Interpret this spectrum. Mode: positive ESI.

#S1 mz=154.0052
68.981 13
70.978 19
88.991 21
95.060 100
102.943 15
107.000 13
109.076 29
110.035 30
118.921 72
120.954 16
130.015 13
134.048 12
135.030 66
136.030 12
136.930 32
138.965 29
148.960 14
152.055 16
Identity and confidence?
No formula scored well. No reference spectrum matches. Retention 15 s.

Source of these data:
Organism or sample type: Ceratotherium simum simum
Mass spectrometer: maXis
Preparation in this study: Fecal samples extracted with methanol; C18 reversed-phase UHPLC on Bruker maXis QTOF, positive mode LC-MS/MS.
Material: feces
Extract: methanol
Method: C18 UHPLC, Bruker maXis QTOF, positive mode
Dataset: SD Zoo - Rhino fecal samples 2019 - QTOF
Keywords: rhino, transition, fecal metabolome
